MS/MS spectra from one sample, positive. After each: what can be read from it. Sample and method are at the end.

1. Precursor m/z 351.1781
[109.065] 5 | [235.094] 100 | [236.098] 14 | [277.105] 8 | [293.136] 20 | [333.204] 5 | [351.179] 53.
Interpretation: Likely formula C17H28O6 ([M+Na]+, ion C17H28NaO6+). Elutes at 3.3 min.
Peaks: 351.179 C17H28NaO6+ precursor | 293.136 C14H22NaO5+ (loss of C3H6O) | 277.105 C13H18NaO5+ (loss of C4H10O) | 235.094 C11H16NaO4+ | 109.065 C7H9O+

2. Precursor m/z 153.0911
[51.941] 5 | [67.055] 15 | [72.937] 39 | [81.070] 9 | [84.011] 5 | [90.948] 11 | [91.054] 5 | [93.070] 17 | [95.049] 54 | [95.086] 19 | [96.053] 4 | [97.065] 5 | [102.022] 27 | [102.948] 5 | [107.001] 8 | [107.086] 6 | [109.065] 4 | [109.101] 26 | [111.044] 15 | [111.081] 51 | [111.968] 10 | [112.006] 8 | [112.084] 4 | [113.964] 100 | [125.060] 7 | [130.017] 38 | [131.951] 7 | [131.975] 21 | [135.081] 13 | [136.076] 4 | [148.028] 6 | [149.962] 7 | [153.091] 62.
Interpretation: Likely formula C9H12O2 ([M+H]+, ion C9H13O2+). Elutes at 3.3 min.

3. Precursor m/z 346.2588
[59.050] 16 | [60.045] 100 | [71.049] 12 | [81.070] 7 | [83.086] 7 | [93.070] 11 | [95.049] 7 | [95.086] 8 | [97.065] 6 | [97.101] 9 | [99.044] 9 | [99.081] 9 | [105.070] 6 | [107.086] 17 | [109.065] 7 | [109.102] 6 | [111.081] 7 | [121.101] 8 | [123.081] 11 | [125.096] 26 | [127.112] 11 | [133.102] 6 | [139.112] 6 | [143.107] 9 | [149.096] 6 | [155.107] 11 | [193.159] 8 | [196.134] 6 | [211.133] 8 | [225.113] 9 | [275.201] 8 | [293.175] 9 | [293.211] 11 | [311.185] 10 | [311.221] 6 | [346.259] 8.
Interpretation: Tentative composition C18H36NO5+. A better scan would help confirm this. Elutes at 3.3 min.
Peaks: 346.259 C18H36NO5+ precursor | 293.211 C18H29O3+ (loss of 2 H2O + NH3) | 275.201 C18H27O2+ (loss of H9NO3) | 155.107 C9H15O2+ | 149.096 C10H13O+ | 143.107 C8H15O2+ | 139.112 C9H15O+ | 133.102 C10H13+ | 127.112 C8H15O+ | 125.096 C8H13O+ | 123.081 C8H11O+ | 121.101 C9H13+ | 111.081 C7H11O+ | 109.102 C8H13+ | 109.065 C7H9O+ | 107.086 C8H11+ | 105.070 C8H9+ | 99.081 C6H11O+ | 99.044 C5H7O2+ | 97.101 C7H13+ | 97.065 C6H9O+ | 95.086 C7H11+ | 95.049 C6H7O+ | 93.070 C7H9+ | 83.086 C6H11+ | 81.070 C6H9+ | 71.049 C4H7O+ | 60.045 C2H6NO+ | 59.050 C3H7O+

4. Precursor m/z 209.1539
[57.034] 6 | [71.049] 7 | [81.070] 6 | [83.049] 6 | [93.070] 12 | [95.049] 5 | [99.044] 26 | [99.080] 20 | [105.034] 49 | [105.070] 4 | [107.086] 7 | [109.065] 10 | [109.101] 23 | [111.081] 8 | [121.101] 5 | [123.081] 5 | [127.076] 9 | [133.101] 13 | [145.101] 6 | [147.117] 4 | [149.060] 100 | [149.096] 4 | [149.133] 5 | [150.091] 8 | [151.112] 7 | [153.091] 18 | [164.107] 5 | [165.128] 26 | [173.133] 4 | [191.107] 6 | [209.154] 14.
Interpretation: Likely formula C13H20O2 ([M+H]+, ion C13H21O2+). Elutes at 3.3 min.
Peaks: 209.154 C13H21O2+ precursor | 173.133 C13H17+ (loss of 2 H2O) | 165.128 C11H17O+ (loss of C2H4O) | 153.091 C9H13O2+ (loss of C4H8) | 151.112 C10H15O+ (loss of C3H6O) | 149.133 C11H17+ (loss of C2H4O2) | 149.096 C10H13O+ (loss of C3H8O) | 147.117 C11H15+ (loss of C2H6O2) | 145.101 C11H13+ (loss of C2H8O2) | 133.101 C10H13+ (loss of C3H8O2) | 127.076 C7H11O2+ (loss of C6H10) | 123.081 C8H11O+ (loss of C5H10O) | 121.101 C9H13+ (loss of C4H8O2) | 111.081 C7H11O+ (loss of C6H10O) | 109.101 C8H13+ | 109.065 C7H9O+ | 107.086 C8H11+ | 105.070 C8H9+ | 105.034 C7H5O+ | 99.080 C6H11O+ | 99.044 C5H7O2+ | 95.049 C6H7O+ | 93.070 C7H9+ | 83.049 C5H7O+ | 81.070 C6H9+ | 71.049 C4H7O+ | 57.034 C3H5O+

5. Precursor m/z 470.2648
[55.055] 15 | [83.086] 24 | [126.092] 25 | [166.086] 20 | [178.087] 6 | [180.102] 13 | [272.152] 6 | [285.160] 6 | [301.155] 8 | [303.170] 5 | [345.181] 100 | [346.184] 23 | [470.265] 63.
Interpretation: Tentative composition C26H36N3O5+. May be an in-source fragment. Elutes at 3.2 min.
Peaks: 470.265 C26H36N3O5+ precursor | 345.181 C19H25N2O4+ | 303.170 C17H23N2O3+ | 301.155 C17H21N2O3+ | 285.160 C17H21N2O2+ | 180.102 C10H14NO2+ | 178.087 C10H12NO2+ | 166.086 C9H12NO2+ | 126.092 C7H12NO+ | 83.086 C6H11+ | 55.055 C4H7+

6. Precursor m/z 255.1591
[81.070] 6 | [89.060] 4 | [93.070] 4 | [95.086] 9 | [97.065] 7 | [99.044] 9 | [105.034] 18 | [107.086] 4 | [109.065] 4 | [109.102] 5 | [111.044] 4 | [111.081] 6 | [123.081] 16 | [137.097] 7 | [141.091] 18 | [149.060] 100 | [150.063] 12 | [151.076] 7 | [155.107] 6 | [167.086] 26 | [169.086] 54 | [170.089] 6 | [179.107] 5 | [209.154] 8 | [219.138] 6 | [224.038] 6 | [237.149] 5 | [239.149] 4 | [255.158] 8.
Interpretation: Likely formula C14H22O4 ([M+H]+, ion C14H23O4+). Elutes at 3.3 min.
Peaks: 255.158 C14H23O4+ precursor | 237.149 C14H21O3+ (loss of H2O) | 219.138 C14H19O2+ (loss of 2 H2O) | 209.154 C13H21O2+ (loss of CH2O2) | 179.107 C11H15O2+ (loss of C3H8O2) | 169.086 C9H13O3+ (loss of C5H10O) | 167.086 C13H11+ (loss of CH12O4) | 155.107 C9H15O2+ | 151.076 C9H11O2+ | 141.091 C8H13O2+ | 137.097 C9H13O+ | 123.081 C8H11O+ | 111.081 C7H11O+ | 111.044 C6H7O2+ | 109.102 C8H13+ | 109.065 C7H9O+ | 107.086 C8H11+ | 105.034 C7H5O+ | 99.044 C5H7O2+ | 97.065 C6H9O+ | 95.086 C7H11+ | 93.070 C7H9+ | 81.070 C6H9+

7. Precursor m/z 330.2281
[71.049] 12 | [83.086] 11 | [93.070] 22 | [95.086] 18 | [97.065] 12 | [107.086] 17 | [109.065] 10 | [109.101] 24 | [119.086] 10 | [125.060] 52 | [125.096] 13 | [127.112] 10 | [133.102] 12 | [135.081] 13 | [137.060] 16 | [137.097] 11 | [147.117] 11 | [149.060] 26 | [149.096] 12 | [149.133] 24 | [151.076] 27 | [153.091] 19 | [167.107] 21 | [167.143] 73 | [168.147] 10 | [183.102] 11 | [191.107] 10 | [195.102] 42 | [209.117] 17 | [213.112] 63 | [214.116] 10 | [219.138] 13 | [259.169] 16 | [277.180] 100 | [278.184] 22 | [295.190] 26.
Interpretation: Likely formula C17H28O5 ([M+NH4]+, ion C17H32NO5+). Elutes at 3.2 min.
Peaks: 295.190 C17H27O4+ (loss of H2O + NH3) | 277.180 C17H25O3+ (loss of 2 H2O + NH3) | 259.169 C17H23O2+ (loss of H9NO3) | 219.138 C14H19O2+ | 213.112 C11H17O4+ | 183.102 C10H15O3+ | 167.143 C11H19O+ | 167.107 C10H15O2+ | 153.091 C9H13O2+ | 151.076 C9H11O2+ | 149.133 C11H17+ | 149.096 C10H13O+ | 149.060 C9H9O2+ | 147.117 C11H15+ | 137.097 C9H13O+ | 137.060 C8H9O2+ | 135.081 C9H11O+ | 133.102 C10H13+ | 127.112 C8H15O+ | 125.096 C8H13O+ | 125.060 C7H9O2+ | 119.086 C9H11+ | 109.101 C8H13+ | 109.065 C7H9O+ | 107.086 C8H11+ | 97.065 C6H9O+ | 95.086 C7H11+ | 93.070 C7H9+ | 83.086 C6H11+ | 71.049 C4H7O+

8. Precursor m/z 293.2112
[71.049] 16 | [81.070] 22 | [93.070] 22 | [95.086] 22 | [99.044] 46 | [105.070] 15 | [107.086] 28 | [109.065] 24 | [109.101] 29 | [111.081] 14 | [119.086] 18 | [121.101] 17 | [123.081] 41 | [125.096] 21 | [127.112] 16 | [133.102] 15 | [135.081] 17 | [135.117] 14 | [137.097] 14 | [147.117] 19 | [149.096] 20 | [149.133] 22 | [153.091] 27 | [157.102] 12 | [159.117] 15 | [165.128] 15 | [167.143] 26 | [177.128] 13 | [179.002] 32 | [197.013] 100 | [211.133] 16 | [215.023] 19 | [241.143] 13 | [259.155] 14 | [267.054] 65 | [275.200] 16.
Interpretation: Tentative composition C18H29O3+. Elutes at 3.2 min.
Peaks: 275.200 C18H27O2+ (loss of H2O) | 211.133 C12H19O3+ (loss of C6H10) | 177.128 C12H17O+ | 167.143 C11H19O+ | 165.128 C11H17O+ | 159.117 C12H15+ | 157.102 C12H13+ | 153.091 C9H13O2+ | 149.133 C11H17+ | 149.096 C10H13O+ | 147.117 C11H15+ | 137.097 C9H13O+ | 135.117 C10H15+ | 135.081 C9H11O+ | 133.102 C10H13+ | 127.112 C8H15O+ | 125.096 C8H13O+ | 123.081 C8H11O+ | 121.101 C9H13+ | 119.086 C9H11+ | 111.081 C7H11O+ | 109.101 C8H13+ | 109.065 C7H9O+ | 107.086 C8H11+ | 105.070 C8H9+ | 99.044 C5H7O2+ | 95.086 C7H11+ | 93.070 C7H9+ | 81.070 C6H9+ | 71.049 C4H7O+

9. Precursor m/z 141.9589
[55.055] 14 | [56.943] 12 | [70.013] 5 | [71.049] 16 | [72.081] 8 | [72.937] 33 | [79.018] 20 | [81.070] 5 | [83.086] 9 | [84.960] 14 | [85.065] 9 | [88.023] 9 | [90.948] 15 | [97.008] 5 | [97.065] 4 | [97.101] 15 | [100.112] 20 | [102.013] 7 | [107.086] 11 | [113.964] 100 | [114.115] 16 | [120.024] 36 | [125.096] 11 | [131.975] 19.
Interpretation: Likely iron adduct ion: FeC3H4NO2+. Elutes at 3.3 min.

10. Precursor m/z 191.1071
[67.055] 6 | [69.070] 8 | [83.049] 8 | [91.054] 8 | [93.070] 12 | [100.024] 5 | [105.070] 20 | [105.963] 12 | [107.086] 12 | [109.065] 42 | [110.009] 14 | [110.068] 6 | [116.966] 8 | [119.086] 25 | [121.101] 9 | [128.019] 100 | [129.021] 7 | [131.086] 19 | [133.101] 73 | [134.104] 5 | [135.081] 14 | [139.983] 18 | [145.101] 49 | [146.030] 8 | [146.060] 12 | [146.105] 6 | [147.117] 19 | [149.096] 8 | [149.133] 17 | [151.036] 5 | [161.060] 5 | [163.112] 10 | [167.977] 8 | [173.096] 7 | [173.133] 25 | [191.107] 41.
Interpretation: Ion formula C12H15O2+; adduct and structure open. Elutes at 3.3 min.
Peaks: 191.107 C12H15O2+ precursor | 173.096 C12H13O+ (loss of H2O) | 163.112 C11H15O+ (loss of CO) | 161.060 C10H9O2+ (loss of C2H6) | 149.096 C10H13O+ (loss of C2H2O) | 147.117 C11H15+ (loss of CO2) | 145.101 C11H13+ (loss of CH2O2) | 135.081 C9H11O+ (loss of C3H4O) | 133.101 C10H13+ (loss of C2H2O2) | 131.086 C10H11+ (loss of C2H4O2) | 121.101 C9H13+ (loss of C3H2O2) | 119.086 C9H11+ (loss of C3H4O2) | 109.065 C7H9O+ (loss of C5H6O) | 107.086 C8H11+ (loss of C4H4O2) | 105.070 C8H9+ (loss of C4H6O2) | 93.070 C7H9+ (loss of C5H6O2) | 91.054 C7H7+ | 83.049 C5H7O+ | 69.070 C5H9+ | 67.055 C5H7+

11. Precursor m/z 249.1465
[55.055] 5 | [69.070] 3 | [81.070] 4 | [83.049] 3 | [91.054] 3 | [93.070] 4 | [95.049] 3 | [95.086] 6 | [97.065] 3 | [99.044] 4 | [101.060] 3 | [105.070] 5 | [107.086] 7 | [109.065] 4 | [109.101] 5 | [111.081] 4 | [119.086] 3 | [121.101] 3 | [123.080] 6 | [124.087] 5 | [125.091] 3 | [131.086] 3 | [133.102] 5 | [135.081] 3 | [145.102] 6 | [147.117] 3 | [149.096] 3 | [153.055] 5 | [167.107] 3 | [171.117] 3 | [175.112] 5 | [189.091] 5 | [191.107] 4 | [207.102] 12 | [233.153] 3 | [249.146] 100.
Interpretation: By mass alone: 149.096 C10H13O+, 124.087 C6H10N3+, 123.080 C8H11O+, 121.101 C9H13+, 111.081 C7H11O+, 109.101 C8H13+, 109.065 C7H9O+, 107.086 C8H11+, 101.060 C5H9O2+, 99.044 C5H7O2+, 97.065 C6H9O+, 95.086 C7H11+, 95.049 C6H7O+, 93.070 C7H9+, 83.049 C5H7O+, 81.070 C6H9+, 69.070 C5H9+, 55.055 C4H7+. Elutes at 3.3 min.

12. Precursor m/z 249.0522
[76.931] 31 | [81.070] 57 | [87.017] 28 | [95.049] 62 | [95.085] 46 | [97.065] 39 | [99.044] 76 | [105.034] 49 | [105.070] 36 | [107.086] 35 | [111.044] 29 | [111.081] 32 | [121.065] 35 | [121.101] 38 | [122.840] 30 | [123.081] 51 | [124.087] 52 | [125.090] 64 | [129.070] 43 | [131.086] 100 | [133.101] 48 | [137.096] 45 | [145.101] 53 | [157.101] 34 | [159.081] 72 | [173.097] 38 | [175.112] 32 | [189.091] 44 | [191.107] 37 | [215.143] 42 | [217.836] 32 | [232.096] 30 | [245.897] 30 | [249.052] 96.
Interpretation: Tentative composition C11H14KO4+. A better scan would help confirm this. Elutes at 3.2 min.
Peaks: 249.052 C11H14KO4+ precursor | 159.081 C11H11O+ (loss of H3KO3) | 137.096 C9H13O+ | 131.086 C10H11+ | 129.070 C10H9+ | 123.081 C8H11O+ | 121.101 C9H13+ | 121.065 C8H9O+ | 111.081 C7H11O+ | 111.044 C6H7O2+ | 107.086 C8H11+ | 105.070 C8H9+ | 105.034 C7H5O+ | 99.044 C5H7O2+ | 97.065 C6H9O+ | 95.085 C7H11+ | 95.049 C6H7O+ | 81.070 C6H9+

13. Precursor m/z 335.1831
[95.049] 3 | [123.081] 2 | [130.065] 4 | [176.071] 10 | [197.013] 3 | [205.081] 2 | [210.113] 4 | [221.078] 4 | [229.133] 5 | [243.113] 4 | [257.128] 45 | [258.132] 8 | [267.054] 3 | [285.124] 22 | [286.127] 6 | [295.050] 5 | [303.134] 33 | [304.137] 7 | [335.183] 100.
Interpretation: Ion formula C17H28NaO5+; adduct and structure open. This ion alone may not settle the call. Some main peaks are unassigned, so the spectrum may be mixed. Elutes at 3.2 min.

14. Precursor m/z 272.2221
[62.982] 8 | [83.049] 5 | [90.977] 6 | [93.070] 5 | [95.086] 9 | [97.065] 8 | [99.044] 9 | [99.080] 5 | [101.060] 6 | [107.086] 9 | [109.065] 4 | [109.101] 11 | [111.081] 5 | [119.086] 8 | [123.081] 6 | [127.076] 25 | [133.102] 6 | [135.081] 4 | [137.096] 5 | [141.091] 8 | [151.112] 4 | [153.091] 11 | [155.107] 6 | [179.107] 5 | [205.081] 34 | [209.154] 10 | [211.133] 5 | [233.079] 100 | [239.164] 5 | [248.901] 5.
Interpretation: Ion formula C15H30NO3+; adduct and structure open. A better scan would help confirm this. Some main peaks are unassigned, so the spectrum may be mixed. Elutes at 3.3 min.

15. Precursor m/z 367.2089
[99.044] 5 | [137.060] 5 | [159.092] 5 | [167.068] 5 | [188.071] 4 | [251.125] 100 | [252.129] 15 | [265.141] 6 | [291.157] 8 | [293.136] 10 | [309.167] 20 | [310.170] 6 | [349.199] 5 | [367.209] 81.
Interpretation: Likely formula C18H32O6 ([M+Na]+, ion C18H32NaO6+). Elutes at 3.2 min.
Peaks: 367.209 C18H32NaO6+ precursor | 349.199 C18H30NaO5+ (loss of H2O) | 309.167 C15H26NaO5+ (loss of C3H6O) | 293.136 C14H22NaO5+ (loss of C4H10O) | 291.157 C15H24NaO4+ (loss of C3H8O2) | 265.141 C13H22NaO4+ | 251.125 C12H20NaO4+ | 167.068 C7H12NaO3+ | 137.060 C8H9O2+ | 99.044 C5H7O2+

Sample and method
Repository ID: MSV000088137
